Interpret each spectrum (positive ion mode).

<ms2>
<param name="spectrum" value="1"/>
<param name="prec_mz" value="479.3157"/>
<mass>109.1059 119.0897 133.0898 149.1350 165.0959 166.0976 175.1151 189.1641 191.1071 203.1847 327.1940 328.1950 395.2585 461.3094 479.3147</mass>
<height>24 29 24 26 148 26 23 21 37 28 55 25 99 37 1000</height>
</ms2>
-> Ion C29H44NaO4+, likely [M+Na]+ of C29H44O4; structure open. Retention 457 s.

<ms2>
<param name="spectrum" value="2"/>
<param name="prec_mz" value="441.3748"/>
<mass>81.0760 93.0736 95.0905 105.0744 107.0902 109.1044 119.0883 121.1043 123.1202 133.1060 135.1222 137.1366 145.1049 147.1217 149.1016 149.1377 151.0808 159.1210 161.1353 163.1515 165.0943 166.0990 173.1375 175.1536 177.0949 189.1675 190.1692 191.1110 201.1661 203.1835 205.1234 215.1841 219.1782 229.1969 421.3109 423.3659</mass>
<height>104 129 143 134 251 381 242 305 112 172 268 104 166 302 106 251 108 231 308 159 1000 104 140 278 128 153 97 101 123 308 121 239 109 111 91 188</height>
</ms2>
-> The ion is C30H49O2+. This scan alone may not settle the call. Much of the strong signal is not assigned to this ion. Retention 459 s.

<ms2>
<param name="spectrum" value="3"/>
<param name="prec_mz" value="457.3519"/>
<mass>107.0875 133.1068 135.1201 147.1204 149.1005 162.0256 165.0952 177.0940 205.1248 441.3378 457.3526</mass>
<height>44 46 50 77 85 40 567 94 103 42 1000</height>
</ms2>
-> Ion formula probably C26H49O6+. This scan alone may not settle the call. Retention 484 s.

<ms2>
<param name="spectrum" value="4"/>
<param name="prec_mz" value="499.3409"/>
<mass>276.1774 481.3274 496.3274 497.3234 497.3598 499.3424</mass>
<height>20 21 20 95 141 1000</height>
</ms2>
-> Ion formula probably C29H48NaO5+. This scan alone may not settle the call. Retention 485 s.

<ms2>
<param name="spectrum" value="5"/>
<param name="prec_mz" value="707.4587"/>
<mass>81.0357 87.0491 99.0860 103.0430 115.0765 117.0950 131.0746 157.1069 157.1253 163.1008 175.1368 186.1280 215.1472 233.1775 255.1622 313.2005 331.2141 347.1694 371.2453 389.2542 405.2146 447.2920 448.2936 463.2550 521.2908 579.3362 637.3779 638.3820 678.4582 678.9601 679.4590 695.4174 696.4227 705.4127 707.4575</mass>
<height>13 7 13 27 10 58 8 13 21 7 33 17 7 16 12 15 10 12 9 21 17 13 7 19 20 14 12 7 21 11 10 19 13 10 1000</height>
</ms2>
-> Ion formula probably C34H68NaO13+. This scan alone may not settle the call. Retention 488 s.

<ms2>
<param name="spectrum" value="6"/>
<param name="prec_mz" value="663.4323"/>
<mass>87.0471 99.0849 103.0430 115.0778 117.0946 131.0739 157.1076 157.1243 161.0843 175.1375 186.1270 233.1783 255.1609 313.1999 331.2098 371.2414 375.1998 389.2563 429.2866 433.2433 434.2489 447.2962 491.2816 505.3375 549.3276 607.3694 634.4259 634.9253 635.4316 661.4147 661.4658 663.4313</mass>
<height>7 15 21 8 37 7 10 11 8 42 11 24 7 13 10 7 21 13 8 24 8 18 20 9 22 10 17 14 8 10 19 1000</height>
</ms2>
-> Precursor loses C4H8 to 607.3694. Formula: undetermined. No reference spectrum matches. Retention 490 s.

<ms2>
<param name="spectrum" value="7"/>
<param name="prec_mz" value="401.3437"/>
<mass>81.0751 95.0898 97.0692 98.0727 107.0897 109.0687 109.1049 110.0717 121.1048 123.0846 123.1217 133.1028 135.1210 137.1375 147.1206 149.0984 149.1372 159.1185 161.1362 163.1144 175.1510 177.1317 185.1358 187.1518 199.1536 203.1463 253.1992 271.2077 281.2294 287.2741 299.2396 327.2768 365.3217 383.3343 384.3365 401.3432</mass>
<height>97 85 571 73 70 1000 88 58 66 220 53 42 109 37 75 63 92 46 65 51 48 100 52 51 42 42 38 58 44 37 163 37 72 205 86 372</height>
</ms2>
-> Ion C27H45O2+, likely [M+H]+ of C27H44O2; structure open. Much of the strong signal is not assigned to this ion. Retention 492 s.

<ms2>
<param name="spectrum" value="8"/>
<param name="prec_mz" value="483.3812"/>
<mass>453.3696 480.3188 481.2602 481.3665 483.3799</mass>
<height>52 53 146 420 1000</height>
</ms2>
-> Ion formula probably C30H52NaO3+. This scan alone may not settle the call. Retention 492 s.

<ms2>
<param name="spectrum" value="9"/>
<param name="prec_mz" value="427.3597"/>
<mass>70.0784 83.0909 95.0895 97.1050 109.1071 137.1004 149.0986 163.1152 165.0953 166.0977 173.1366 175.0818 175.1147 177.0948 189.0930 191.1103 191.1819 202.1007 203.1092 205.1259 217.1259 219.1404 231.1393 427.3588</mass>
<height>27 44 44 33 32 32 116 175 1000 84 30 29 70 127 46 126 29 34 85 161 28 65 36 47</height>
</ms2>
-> The ion is C29H47O2+. This scan alone may not settle the call. Much of the strong signal is not assigned to this ion. Retention 498 s.

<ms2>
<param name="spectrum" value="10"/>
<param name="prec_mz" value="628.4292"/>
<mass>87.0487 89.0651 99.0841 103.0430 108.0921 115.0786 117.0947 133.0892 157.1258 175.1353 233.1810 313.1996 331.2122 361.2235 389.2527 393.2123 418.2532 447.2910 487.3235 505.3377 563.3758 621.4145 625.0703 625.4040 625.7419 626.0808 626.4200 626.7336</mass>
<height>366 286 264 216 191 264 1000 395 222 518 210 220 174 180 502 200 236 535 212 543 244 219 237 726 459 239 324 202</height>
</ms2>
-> Reads as siloxane background ion. This scan alone may not settle the call. Retention 538 s.

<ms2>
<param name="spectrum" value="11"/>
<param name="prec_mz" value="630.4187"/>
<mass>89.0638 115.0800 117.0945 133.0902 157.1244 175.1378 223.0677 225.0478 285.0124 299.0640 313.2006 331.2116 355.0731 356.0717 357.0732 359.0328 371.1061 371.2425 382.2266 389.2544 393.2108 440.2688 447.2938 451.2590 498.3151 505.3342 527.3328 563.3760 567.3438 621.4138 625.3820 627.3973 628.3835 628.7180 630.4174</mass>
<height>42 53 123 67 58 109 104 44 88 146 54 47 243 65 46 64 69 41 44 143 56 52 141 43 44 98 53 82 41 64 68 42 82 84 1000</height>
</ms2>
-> Reads as siloxane background ion. This scan alone may not settle the call. Retention 543 s.

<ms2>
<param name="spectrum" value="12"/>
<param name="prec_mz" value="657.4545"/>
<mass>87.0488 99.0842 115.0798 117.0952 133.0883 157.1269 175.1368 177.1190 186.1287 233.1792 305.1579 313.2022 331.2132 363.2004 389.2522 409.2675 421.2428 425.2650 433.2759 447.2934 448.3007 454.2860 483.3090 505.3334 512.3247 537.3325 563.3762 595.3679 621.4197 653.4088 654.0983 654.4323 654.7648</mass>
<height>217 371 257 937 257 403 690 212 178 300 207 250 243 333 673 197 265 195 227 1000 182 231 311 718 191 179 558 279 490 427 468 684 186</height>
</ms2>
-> Ion formula probably C34H66NaO10+. This spectrum alone may not be enough to confirm it. Much of the strong signal is not assigned to this ion. Retention 575 s.

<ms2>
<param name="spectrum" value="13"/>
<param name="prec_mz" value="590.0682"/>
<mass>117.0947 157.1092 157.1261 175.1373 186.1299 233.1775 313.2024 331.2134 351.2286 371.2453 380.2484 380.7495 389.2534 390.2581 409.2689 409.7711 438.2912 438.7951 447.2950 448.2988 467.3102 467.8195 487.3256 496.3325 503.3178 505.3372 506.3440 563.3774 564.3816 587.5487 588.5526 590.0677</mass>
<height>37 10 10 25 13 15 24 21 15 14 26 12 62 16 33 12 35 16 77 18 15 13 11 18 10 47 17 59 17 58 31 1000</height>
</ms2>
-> Reads as inorganic or metal-containing ion. This scan alone may not settle the call. Retention 603 s.

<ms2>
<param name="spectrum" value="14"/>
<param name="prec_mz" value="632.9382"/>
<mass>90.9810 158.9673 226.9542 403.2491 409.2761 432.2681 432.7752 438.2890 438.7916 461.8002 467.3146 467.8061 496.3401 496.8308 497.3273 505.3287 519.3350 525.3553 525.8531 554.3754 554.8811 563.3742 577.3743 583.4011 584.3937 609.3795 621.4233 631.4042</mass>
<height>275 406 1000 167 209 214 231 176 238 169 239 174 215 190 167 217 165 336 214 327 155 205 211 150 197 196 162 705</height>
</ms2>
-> Reads as inorganic or metal-containing ion. This scan alone may not settle the call. Retention 714 s.

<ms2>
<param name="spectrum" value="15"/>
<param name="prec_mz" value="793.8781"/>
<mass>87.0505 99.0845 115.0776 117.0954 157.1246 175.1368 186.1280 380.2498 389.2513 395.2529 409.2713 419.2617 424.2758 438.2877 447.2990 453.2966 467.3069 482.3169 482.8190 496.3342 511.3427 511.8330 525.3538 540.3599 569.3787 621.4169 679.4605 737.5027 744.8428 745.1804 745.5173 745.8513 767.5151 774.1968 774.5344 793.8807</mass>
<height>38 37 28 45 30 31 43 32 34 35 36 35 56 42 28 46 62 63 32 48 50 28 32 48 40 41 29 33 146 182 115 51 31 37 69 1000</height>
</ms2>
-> Formula: undetermined. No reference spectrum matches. Retention 722 s.

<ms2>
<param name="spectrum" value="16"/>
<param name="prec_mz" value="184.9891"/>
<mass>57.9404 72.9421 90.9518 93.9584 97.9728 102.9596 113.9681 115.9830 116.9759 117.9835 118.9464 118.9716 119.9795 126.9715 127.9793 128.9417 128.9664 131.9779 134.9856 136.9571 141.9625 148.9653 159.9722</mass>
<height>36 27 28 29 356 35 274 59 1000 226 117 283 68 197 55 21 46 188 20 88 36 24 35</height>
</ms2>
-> Reads as inorganic or metal-containing ion. Retention 745 s.

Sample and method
Species: Mus musculus
Mass spectrometer: impact
Method: LC-MS C18 positive ESI, maXis Impact
Extract: 50% methanol
Material: feces
Health: Chagas disease (infected)
Treatment: Trypanosoma cruzi infection (CL+Luc)
Latitude and longitude as deposited: 32.84 N, 117.26 W
Time: day 7 post-infection
Infection phase: post
Accession: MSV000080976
